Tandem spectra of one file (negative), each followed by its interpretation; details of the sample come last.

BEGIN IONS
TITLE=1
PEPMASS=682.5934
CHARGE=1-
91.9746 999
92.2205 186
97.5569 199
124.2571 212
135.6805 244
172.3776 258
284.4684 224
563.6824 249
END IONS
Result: Ion formula C42H81ClNO3-; adduct and structure open. This ion alone may not settle the call. Much of the strong signal is not assigned to this ion. Retention 995 s. Collision energy 27.5.

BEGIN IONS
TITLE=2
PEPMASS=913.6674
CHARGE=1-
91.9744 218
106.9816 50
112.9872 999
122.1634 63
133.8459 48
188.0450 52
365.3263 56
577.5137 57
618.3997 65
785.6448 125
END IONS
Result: Tentative composition C48H95N2NaO10P-. This ion alone may not settle the call. Retention 961 s. Collision energy 27.5.

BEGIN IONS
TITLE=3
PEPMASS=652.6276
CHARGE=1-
59.9603 104
91.9752 441
239.2750 124 C17H35-
240.9660 106
255.2348 209 C16H31O2-
267.2333 661 C17H31O2-
352.3595 359 C23H46NO-
353.3430 518 C23H45O2-
394.3723 270 C25H48NO2-
396.3852 999 C25H50NO2-
408.3844 807 C26H50NO2-
475.7149 114
616.6108 202
652.6255 437 C41H82NO4- (precursor)
END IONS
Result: Tentatively the lipid Cer 41:0;O3 (C41H83NO4, [M-H]-). Estimated probability 0.62. Retention 1005 s. Collision energy 27.5.

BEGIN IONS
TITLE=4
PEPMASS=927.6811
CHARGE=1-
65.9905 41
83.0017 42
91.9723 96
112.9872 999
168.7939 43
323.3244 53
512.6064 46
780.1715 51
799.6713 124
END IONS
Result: Tentative composition C49H97N2NaO10P-. This ion alone may not settle the call. Retention 1005 s. Collision energy 27.5.

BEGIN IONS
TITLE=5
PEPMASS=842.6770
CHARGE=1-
59.0137 607 C2H3O2-
71.0140 398 C3H3O2-
80.9978 68 C4HO2-
89.0251 962 C3H5O3-
91.8876 72
91.9730 238
101.0255 548 C4H5O3-
112.8472 73
113.0258 206 C5H5O3-
119.0362 494 C4H7O4-
143.0362 94 C6H7O4-
279.2341 87 C18H31O2-
326.2620 76
378.3749 216 C25H48NO-
453.9362 78
634.6176 999 C41H80NO3-
796.6654 142 C47H90NO8-
END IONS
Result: Tentative composition C48H92NO10-. Estimated probability 0.81. Retention 976 s. Collision energy 27.5.

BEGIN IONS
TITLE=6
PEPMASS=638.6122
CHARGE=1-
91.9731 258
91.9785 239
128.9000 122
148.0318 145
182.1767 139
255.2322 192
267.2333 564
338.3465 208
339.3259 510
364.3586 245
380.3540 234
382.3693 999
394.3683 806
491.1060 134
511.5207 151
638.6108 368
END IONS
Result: Ranked ion formulas (unconfirmed): C40H80NO4- (score 0.60, explains 64%). Under C40H80NO4-: main product ions: 394.3683 C25H48NO2-, 382.3693 C24H48NO2-, 380.3540 C24H46NO2-, 364.3586 C24H46NO-, 339.3259 C22H43O2-, 267.2333 C17H31O2-, 255.2322 C16H31O2-. Retention 963 s. Collision energy 27.5.

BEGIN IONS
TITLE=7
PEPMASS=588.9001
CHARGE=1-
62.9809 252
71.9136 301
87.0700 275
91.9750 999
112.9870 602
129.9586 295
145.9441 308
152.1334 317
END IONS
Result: Likely inorganic or metal-containing ion. Estimated probability 0.65. Retention 1001 s. Collision energy 27.5.

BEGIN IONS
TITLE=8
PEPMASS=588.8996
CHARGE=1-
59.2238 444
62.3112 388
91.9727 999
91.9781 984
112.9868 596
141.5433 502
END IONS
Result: Likely inorganic or metal-containing ion. Estimated probability 0.80. Retention 979 s. Collision energy 27.5.

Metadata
Mass spectrometer: Thermo Q Exactive Orbitrap
Run type: pooled QC
Run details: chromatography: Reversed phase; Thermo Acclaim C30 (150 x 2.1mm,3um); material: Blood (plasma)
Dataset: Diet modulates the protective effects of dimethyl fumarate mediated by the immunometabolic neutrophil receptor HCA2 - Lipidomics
